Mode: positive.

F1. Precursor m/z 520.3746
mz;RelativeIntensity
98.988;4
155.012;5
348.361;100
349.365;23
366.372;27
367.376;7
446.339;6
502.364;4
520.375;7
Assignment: Probably LPE O-22:2, C27H54NO6P, as [M+H]+. Retention time: 8.4 min.
Assigned peaks: m/z 348.361 C24H46N+ | m/z 366.372 C24H48NO+ | m/z 446.339 C24H49NO4P+ loss of C3H6O2 | m/z 520.375 precursor

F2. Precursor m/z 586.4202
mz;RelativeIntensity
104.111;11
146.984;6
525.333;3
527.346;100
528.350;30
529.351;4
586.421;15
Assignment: Probably LPC O-22:1, C30H62NO6P, as [M+Na]+. Retention time: 8.5 min.
Assigned peaks: m/z 146.984 C4H4O4P+ | m/z 527.346 C27H53NaO6P+ loss of C3H9N | m/z 586.421 precursor

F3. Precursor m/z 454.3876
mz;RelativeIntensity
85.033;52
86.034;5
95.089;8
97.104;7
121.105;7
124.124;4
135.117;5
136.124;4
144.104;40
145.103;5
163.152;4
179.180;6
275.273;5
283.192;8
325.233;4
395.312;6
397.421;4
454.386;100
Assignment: Best ion formula, uncertain: C27H52NO4+. Retention time: 8.5 min.

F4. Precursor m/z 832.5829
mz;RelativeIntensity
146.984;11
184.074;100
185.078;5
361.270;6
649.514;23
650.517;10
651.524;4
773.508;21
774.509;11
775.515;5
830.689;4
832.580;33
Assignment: Best ion formula, uncertain: C46H84NNaO8P+. Likely class: Glycerophospholipids. Retention time: 8.5 min.
Assigned peaks: m/z 146.984 C4H4O4P+ | m/z 773.508 C43H75NaO8P+ loss of C3H9N | m/z 774.509 C42H74NNaO8P+ loss of C4H10 | m/z 832.580 precursor

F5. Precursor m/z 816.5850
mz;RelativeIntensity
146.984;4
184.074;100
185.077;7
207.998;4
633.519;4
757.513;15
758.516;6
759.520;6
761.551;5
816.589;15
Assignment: Best ion formula, uncertain: C46H84NNaO7P+. Likely class: Glycerophospholipids. Retention time: 8.5 min.
Assigned peaks: m/z 146.984 C4H4O4P+ | m/z 757.513 C43H75NaO7P+ loss of C3H9N | m/z 816.589 precursor

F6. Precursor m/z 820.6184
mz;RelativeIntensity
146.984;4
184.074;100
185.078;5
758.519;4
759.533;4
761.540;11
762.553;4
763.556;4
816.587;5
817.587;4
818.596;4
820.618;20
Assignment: Tentatively the lipid PC O-40:6 (C48H86NO7P, [M+H]+). A better scan would help confirm this. Retention time: 8.6 min.
Assigned peaks: m/z 146.984 C4H4O4P+ | m/z 820.618 precursor

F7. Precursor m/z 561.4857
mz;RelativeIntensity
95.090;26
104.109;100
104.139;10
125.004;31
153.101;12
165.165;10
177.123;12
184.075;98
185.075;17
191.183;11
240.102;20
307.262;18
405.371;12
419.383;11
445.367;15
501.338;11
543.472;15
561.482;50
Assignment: Small ions: 165.165 C12H21+. Formula: undetermined. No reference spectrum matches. Retention time: 8.6 min.

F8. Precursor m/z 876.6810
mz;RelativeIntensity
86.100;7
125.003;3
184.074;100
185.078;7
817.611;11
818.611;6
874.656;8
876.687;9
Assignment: Probably PC O-44:6, C52H94NO7P, as [M+H]+. Retention time: 8.6 min.
Assigned peaks: m/z 817.611 C49H86O7P+ loss of C3H9N | m/z 818.611 C48H85NO7P+ loss of C4H10 | m/z 876.687 precursor

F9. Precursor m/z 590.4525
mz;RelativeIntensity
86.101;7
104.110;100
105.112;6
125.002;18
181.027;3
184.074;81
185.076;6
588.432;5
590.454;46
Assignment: Best ion formula, uncertain: C32H65NO6P+. A better scan would help confirm this. Retention time: 8.7 min.

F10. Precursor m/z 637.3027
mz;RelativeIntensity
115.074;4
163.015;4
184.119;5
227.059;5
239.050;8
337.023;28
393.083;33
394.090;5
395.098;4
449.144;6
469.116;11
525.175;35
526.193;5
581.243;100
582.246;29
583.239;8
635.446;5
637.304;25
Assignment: Best ion formula, uncertain: C33H51O8P2+. Retention time: 8.7 min.
Candidates for C33H50O8P2 [M+H]+, with the chance of each: CC(C)(C)c1ccc(OP2(=O)OCC3(CO2)COP(=O)(Oc2ccc(C(C)(C)C)cc2C(C)(C)C)OC3)c(C(C)(C)C)c1: 0.28 | something else: 0.72
Assigned peaks: m/z 163.015 C5H8O4P+ | m/z 227.059 C7H17O4P2+ | m/z 393.083 C15H23O8P2+ | m/z 469.116 C21H27O8P2+ | m/z 581.243 C29H43O8P2+ loss of C4H8 | m/z 637.304 precursor

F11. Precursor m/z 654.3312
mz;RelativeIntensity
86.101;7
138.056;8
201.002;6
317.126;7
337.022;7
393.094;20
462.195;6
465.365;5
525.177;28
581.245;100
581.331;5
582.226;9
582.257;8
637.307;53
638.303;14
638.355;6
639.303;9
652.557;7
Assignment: Best ion formula, uncertain: C33H54NO8P2+. The call may need more than this one scan. Retention time: 8.7 min.
Candidates for C33H50O8P2 [M+NH4]+, with the chance of each: CC(C)(C)c1ccc(OP2(=O)OCC3(CO2)COP(=O)(Oc2ccc(C(C)(C)C)cc2C(C)(C)C)OC3)c(C(C)(C)C)c1: 0.30 | something else: 0.70
Assigned peaks: m/z 317.126 C11H27O6P2+ | m/z 462.195 C24H34NO4P2+ | m/z 525.177 C25H35O8P2+ | m/z 581.245 C29H43O8P2+ loss of C4H11N | m/z 637.307 C33H51O8P2+ loss of NH3 | m/z 638.303 C32H50NO8P2+ loss of CH4

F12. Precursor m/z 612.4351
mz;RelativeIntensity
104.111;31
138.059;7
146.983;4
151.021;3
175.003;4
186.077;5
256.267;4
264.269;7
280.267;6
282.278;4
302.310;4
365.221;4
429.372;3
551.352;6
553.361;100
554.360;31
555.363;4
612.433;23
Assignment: Tentatively the lipid LPC O-24:2 (C32H64NO6P, [M+Na]+). This ion alone may not settle the call. Retention time: 8.7 min.
Assigned peaks: m/z 264.269 C18H34N+ | m/z 553.361 C29H55NaO6P+ loss of C3H9N | m/z 554.360 C28H54NNaO6P+ loss of C4H10

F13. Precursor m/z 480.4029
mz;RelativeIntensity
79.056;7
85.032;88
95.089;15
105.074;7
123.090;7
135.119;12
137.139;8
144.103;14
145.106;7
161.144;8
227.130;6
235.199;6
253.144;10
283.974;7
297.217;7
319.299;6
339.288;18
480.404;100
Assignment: Best ion formula, uncertain: C29H54NO4+. Retention time: 8.7 min.

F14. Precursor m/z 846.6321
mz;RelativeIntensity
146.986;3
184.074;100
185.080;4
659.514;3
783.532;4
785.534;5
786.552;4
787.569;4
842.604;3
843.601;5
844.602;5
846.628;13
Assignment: Best ion formula, uncertain: C50H89NO7P+. Retention time: 8.7 min.

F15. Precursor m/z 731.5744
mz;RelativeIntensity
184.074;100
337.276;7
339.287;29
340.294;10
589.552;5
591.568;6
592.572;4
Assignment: Composition C41H81NO7P+; not identified further. Likely class: Glycerophospholipids. The selected precursor is its M+1 isotope peak. Retention time: 8.8 min.

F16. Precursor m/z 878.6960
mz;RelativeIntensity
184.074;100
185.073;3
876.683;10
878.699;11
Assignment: C52H97NO7P+; most likely C52H96NO7P as [M+H]+. No structure assigned. Retention time: 8.8 min.

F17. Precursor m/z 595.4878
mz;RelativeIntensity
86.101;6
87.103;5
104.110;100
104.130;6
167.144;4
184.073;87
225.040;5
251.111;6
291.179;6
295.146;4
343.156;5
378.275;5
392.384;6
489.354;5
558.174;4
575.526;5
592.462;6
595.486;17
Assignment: Best ion formula, uncertain: C32H69NO6P+. The selected precursor is its M+1 isotope peak. Retention time: 8.8 min.

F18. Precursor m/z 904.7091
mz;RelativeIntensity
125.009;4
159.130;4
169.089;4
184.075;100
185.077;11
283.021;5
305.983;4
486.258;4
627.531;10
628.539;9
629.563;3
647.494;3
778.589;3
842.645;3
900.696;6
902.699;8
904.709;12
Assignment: C54H99NO7P+; most likely C54H98NO7P as [M+H]+. No structure assigned. Likely class: Glycerophospholipids. Retention time: 8.9 min.
Assigned peaks: m/z 627.531 C41H71O4+ | m/z 628.539 C37H75NO4P+ | m/z 904.709 precursor

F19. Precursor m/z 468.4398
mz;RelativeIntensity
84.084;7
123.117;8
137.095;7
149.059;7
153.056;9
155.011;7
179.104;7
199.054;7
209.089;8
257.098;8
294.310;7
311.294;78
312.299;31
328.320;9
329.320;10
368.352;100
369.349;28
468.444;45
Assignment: Tentatively CCCCCCCCCCCCCCCCCC(=O)OCCN1C(C)(C)CC(O)CC1(C)C or a related isomer (C29H57NO3, [M+H]+). Likely class: Fatty Acyls. Retention time: 8.9 min.
Candidates for C29H57NO3 [M+H]+, with the chance of each: CCCCCCCCCCCCCCCCCC(=O)OCCN1C(C)(C)CC(O)CC1(C)C: 0.58 | something else: 0.42
Assigned peaks: m/z 123.117 C9H15+ | m/z 137.095 C9H13O+ | m/z 311.294 C20H39O2+ | m/z 328.320 C20H42NO2+ | m/z 368.352 C23H46NO2+ | m/z 369.349 C27H45+ loss of C2H13NO3 | m/z 468.444 precursor

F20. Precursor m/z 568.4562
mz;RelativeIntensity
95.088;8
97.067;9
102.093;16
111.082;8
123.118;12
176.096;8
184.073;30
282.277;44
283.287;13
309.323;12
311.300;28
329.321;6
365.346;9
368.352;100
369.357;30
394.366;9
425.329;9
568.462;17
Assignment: Best ion formula, uncertain: C33H62NO6+. Retention time: 9.0 min.
Assigned peaks: m/z 282.277 C18H36NO+ | m/z 329.321 C24H41+ | m/z 368.352 C23H46NO2+ | m/z 394.366 C25H48NO2+

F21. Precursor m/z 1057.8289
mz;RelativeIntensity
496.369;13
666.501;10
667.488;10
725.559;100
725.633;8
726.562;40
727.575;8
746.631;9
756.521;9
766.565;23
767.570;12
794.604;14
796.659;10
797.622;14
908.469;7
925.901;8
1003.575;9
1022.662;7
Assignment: Tentatively the lipid PE 58:8 (C63H110NO8P, [M+NH4]+). Retention time: 9.0 min.
Assigned peaks: m/z 794.604 C46H85NO7P+

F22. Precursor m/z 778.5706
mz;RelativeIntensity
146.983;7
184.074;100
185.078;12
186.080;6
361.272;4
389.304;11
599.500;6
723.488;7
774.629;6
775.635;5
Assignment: C45H81NO7P+; most likely C45H80NO7P as [M+H]+. No structure assigned. Retention time: 9.2 min.
Assigned peaks: m/z 146.983 C4H4O4P+ | m/z 389.304 C25H41O3+ | m/z 599.500 C39H67O4+

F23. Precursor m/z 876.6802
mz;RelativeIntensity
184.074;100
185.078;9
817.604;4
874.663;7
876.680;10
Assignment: C52H95NO7P+; most likely C52H94NO7P as [M+H]+. No structure assigned. Retention time: 9.2 min.
Assigned peaks: m/z 817.604 C49H86O7P+ loss of C3H9N | m/z 876.680 precursor

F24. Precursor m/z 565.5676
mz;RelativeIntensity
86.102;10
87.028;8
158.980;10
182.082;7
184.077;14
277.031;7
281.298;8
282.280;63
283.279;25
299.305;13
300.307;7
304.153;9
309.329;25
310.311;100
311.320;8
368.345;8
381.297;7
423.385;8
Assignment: Tentatively N-[2-(hexadecanoylamino)ethyl]octadecanamide, CCCCCCCCCCCCCCCCCC(=O)NCCNC(=O)CCCCCCCCCCCCCCC or a related isomer (C36H72N2O2, [M+H]+). A better scan would help confirm this. Retention time: 9.2 min.
Candidates for C36H72N2O2 [M+H]+, with the chance of each: N-[2-(hexadecanoylamino)ethyl]octadecanamide, CCCCCCCCCCCCCCCCCC(=O)NCCNC(=O)CCCCCCCCCCCCCCC: 0.69 | something else: 0.31
Assigned peaks: m/z 282.280 C18H36NO+ | m/z 299.305 C18H39N2O+ | m/z 310.311 C20H40NO+

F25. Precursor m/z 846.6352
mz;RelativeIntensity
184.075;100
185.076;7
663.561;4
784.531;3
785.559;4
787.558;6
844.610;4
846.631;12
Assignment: Tentatively the lipid PC O-42:7 (C50H88NO7P, [M+H]+). A better scan would help confirm this. Retention time: 9.2 min.
Assigned peaks: m/z 787.558 C47H80O7P+ loss of C3H9N | m/z 846.631 precursor

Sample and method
Sample origin: Homo sapiens
MS platform: maXis
Preparation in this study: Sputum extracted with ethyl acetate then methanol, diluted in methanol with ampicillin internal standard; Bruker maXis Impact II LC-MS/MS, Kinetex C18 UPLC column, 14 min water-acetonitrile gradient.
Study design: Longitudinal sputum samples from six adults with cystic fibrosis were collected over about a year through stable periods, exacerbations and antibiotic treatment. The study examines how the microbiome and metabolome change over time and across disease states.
Material: sputum
Method: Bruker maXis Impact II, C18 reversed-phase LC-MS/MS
Clinical group: cystic fibrosis
Extract: ethyl acetate and methanol
Title: Longitudinal CF Sputum Samples
Tags: Cystic Fibrosis
